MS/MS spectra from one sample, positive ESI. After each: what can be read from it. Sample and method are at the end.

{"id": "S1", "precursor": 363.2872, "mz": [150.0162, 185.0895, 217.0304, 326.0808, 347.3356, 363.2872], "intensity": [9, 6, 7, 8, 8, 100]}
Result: Tentative composition C21H40NaO3+. Another ion of the same compound would help confirm this. Eluted at 6.9 min.

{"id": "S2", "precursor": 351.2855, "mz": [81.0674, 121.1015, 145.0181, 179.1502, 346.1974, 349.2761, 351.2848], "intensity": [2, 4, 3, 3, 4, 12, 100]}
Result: Tentative composition C20H40NaO3+. Another ion of the same compound would help confirm this. Eluted at 6.9 min.

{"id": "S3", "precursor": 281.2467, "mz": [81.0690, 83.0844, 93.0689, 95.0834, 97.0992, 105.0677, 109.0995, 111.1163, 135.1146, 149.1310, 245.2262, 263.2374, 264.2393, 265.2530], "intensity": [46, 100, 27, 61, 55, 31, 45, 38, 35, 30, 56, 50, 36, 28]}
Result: Ion formula C18H33O2+; adduct and structure open. This scan alone may not settle the call. Some main peaks are unassigned, so the spectrum may be mixed. Eluted at 6.5 min.

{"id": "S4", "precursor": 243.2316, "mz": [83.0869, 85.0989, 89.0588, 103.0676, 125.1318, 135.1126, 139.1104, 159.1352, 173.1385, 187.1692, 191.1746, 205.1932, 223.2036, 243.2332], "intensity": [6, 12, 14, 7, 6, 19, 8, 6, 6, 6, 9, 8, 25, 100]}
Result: Mass differences fit C4H8 to 187.1692. By mass alone: 125.1318 C9H17+, 89.0588 C4H9O2+. Commonly read as 89.0588 (polyethylene glycol unit), though other structures fit. Eluted at 6.3 min.

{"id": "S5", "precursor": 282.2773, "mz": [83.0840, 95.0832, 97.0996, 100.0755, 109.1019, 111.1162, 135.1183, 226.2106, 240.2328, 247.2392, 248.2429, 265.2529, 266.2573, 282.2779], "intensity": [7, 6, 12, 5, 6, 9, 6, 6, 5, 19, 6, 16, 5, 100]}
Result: Ion formula C18H36NO+; adduct and structure open. Eluted at 6.4 min.

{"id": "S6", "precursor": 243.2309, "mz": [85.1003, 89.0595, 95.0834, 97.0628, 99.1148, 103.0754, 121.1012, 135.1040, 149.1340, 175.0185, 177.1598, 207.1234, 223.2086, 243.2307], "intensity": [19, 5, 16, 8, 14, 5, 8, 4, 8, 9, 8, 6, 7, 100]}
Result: Likely formula C15H30O2 ([M+H]+, ion C15H31O2+). Eluted at 6.4 min.

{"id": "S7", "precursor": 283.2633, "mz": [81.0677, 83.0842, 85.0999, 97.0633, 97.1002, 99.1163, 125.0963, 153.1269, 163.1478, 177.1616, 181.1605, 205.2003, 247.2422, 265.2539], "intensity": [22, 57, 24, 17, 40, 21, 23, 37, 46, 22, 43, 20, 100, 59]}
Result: Ion formula C18H35O2+; adduct and structure open. This scan alone may not settle the call. Eluted at 7.0 min.

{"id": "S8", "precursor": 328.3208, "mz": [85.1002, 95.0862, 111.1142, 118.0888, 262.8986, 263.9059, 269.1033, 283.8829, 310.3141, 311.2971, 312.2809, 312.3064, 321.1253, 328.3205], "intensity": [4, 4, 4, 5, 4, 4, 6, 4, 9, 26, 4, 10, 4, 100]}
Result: Ion formula C20H42NO2+; adduct and structure open. Eluted at 6.7 min.

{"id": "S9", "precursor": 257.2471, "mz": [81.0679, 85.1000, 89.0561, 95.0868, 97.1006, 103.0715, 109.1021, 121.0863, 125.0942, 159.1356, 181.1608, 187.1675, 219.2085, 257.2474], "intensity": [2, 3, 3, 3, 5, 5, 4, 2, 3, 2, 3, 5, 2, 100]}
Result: Ion formula C16H33O2+; adduct and structure open. Eluted at 6.9 min.

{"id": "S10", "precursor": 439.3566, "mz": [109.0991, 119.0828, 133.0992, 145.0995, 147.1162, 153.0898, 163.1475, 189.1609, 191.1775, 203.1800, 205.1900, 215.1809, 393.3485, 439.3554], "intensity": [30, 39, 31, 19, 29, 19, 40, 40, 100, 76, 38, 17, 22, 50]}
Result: Ion formula C30H47O2+; adduct and structure open. Some main peaks are unassigned, so the spectrum may be mixed. Eluted at 6.2 min.

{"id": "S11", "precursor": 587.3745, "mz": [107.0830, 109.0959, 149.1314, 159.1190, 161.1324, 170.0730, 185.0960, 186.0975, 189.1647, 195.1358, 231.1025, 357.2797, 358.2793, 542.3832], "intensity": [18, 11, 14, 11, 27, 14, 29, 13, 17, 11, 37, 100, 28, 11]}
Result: By mass alone: 161.1324 C12H17+, 149.1314 C11H17+. Eluted at 6.8 min.

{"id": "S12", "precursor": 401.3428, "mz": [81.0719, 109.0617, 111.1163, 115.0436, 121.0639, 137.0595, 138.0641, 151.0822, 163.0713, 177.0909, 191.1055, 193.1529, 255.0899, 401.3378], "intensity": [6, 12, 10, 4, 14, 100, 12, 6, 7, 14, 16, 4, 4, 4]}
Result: Likely formula C27H44O2 ([M+H]+, ion C27H45O2+). This scan alone may not settle the call. Eluted at 6.9 min.
Structure candidates for C27H44O2 [M+H]+, most likely first: CC(=CCCC(C)CCCC1(C)CCc2cc(O)cc(C)c2O1)CCCC(C)C 16%; 2,8-dimethyl-2-(4,8,12-trimethyltridecyl)chromen-6-ol, Cc1cc(O)cc2c1OC(C)(CCCC(C)CCCC(C)CCCC(C)C)C=C2 16%; CC(=CCCC1(C)CCc2cc(O)cc(C)c2O1)CCCC(C)CCCC(C)C 8%; CC(C)=CCCC(C)CCCC(C)CCCC1(C)CCc2cc(O)cc(C)c2O1 5%; 2,8-dimethyl-2-(2,8,12-trimethyltridecyl)chromen-6-ol, Cc1cc(O)cc2c1OC(C)(CC(C)CCCCCC(C)CCCC(C)C)C=C2 4%; something else 51%
Peak assignments: 401.3378: precursor; 191.1055: C12H15O2+; 177.0909: C11H13O2+; 137.0595: C8H9O2+; 121.0639: C8H9O+; 111.1163: C8H15+

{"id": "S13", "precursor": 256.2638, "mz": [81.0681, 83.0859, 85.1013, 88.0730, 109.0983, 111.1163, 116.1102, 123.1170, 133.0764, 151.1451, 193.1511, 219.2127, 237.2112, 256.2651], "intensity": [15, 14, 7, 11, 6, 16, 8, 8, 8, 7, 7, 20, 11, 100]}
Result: By mass alone: 111.1163 C8H15+, 85.1013 C6H13+, 83.0859 C6H11+. Eluted at 6.3 min.

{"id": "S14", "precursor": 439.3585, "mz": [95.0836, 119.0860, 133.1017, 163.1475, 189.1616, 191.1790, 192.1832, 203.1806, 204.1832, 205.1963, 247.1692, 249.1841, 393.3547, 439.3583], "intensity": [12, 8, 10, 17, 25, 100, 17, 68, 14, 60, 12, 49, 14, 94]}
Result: Ion formula C30H47O2+; adduct and structure open. This scan alone may not settle the call. Eluted at 6.3 min.

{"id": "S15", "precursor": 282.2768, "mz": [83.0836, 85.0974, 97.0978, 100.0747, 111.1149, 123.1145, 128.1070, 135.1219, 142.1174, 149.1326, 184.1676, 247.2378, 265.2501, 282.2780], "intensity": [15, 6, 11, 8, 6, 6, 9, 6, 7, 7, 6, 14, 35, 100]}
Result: Ion formula C18H36NO+; adduct and structure open. This scan alone may not settle the call. Eluted at 6.4 min.

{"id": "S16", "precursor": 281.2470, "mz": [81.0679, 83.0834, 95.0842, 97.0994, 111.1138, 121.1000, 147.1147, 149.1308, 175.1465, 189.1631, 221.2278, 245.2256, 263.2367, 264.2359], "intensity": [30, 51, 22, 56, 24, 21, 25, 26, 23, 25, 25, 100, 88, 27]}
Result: Ion formula C18H33O2+; adduct and structure open. This scan alone may not settle the call. Some main peaks are unassigned, so the spectrum may be mixed. Eluted at 6.5 min.

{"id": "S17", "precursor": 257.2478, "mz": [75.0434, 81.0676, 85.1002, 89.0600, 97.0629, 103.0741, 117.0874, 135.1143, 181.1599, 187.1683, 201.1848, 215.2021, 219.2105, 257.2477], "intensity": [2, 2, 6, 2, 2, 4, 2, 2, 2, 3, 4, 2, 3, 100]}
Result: Ion formula C16H33O2+; adduct and structure open. Eluted at 6.9 min.

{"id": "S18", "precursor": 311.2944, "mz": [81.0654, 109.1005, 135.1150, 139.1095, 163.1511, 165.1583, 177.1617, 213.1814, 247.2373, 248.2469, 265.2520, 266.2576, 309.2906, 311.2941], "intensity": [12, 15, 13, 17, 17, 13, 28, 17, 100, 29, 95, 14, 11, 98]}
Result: Ion formula C20H39O2+; adduct and structure open. Some main peaks are unassigned, so the spectrum may be mixed. Eluted at 6.9 min.

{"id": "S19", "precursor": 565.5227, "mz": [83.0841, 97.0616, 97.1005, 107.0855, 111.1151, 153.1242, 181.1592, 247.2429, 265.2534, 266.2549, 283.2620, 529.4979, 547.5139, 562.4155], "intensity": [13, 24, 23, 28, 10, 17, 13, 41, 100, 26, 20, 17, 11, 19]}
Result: By mass alone: 107.0855 C8H11+, 97.1005 C7H13+. Eluted at 7.0 min.

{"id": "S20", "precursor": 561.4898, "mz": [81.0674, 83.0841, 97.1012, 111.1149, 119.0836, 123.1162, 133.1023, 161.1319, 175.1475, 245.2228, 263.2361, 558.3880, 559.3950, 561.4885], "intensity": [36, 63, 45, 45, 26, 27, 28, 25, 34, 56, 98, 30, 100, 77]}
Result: Tentative composition C36H65O4+. This scan alone may not settle the call. Eluted at 6.5 min.

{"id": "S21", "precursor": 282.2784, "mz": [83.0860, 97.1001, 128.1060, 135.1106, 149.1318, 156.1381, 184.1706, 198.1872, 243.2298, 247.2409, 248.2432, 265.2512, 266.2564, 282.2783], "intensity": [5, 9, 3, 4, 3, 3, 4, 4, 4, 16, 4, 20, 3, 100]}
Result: Likely formula C18H35NO ([M+H]+, ion C18H36NO+). Class: Fatty Acyls. This scan alone may not settle the call. Eluted at 6.4 min.
Peak assignments: 282.2783: precursor; 265.2512: C18H33O+ (loss of NH3); 247.2409: C18H31+ (loss of H2O + NH3); 156.1381: C9H18NO+ (loss of C9H18); 149.1318: C11H17+ (loss of C7H19NO); 128.1060: C7H14NO+ (loss of C11H22); 97.1001: C7H13+ (loss of C11H23NO); 83.0860: C6H11+ (loss of C12H25NO)

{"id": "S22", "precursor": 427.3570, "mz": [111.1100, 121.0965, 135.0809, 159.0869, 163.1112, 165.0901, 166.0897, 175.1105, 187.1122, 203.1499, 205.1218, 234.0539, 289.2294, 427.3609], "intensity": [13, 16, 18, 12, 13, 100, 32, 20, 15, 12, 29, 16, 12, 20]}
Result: Tentative composition C29H47O2+. Eluted at 6.7 min.

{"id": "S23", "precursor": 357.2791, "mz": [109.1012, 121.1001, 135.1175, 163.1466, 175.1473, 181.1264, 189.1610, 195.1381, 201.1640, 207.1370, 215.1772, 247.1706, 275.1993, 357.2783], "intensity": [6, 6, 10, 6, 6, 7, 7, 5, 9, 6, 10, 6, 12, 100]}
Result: Ion formula C24H37O2+; adduct and structure open. Eluted at 6.8 min.

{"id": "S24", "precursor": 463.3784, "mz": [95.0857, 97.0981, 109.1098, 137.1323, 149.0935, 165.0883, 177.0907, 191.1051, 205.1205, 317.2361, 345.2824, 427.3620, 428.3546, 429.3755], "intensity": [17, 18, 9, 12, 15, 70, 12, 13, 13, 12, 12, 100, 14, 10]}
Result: Tentative composition C29H51O4+. Eluted at 6.7 min.

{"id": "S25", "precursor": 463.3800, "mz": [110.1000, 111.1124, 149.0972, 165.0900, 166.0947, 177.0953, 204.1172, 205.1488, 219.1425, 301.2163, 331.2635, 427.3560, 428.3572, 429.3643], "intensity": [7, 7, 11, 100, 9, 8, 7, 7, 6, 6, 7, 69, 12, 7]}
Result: Ion formula C29H51O4+; adduct and structure open. This scan alone may not settle the call. Eluted at 6.7 min.
Structure candidates for C29H50O4 [M+H]+, most likely first: Alpha-Tocospiro A, CC(=O)C1(O)C(C)=C(C)C(=O)C12CCC(C)(CCCC(C)CCCC(C)CCCC(C)C)O2 12%; Cc1c(C)c2c(c(C)c1O)CCC(C)(CCCC(C)CC(O)CC(C)CCCC(C)(C)O)O2 3%; CC1=C(C)C(=O)C(CCC(C)(O)CCCC(C)CCCC(C)CCCC(C)CO)=C(C)C1=O 3%; something else 82%
Peak assignments: 427.3560: C29H47O2+ (loss of 2 H2O); 331.2635: C22H35O2+ (loss of C7H16O2); 165.0900: C10H13O2+

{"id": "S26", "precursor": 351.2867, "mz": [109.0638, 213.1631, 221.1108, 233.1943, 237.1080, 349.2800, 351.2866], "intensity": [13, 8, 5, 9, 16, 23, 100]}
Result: Ion formula C20H40NaO3+; adduct and structure open. Another ion of the same compound would help confirm this. Eluted at 6.9 min.

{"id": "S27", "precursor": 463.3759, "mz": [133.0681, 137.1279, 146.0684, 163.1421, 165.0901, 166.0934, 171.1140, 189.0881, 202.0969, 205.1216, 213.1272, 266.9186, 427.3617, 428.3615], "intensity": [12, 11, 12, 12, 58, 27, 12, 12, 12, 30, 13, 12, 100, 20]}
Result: Ion formula C29H51O4+; adduct and structure open. This scan alone may not settle the call. Some main peaks are unassigned, so the spectrum may be mixed. Eluted at 6.7 min.

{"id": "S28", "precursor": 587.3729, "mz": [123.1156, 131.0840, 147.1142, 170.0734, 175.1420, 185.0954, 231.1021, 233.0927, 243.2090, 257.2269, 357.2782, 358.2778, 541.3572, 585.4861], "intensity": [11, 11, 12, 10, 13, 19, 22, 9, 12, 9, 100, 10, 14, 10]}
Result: Tentative composition C38H51O5+. Another ion of the same compound would help confirm this. Eluted at 6.8 min.
Peak assignments: 357.2782: C24H37O2+; 257.2269: C19H29+; 243.2090: C18H27+; 231.1021: C14H15O3+; 185.0954: C13H13O+; 123.1156: C9H15+

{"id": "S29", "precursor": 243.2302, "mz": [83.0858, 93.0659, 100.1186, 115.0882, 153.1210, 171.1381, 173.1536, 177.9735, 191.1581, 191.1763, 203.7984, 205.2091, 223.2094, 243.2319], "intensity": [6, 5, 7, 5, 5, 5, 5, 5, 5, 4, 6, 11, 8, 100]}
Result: Tentative composition C15H31O2+. This scan alone may not settle the call. Eluted at 6.4 min.

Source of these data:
Species: Homo sapiens
Instrument: maXis
Sample: method: reverse phase C18, ESI positive, maXis II; extract: methanol-water (1:1); material: feces; clinical group: healthy
Study: twin study
MassIVE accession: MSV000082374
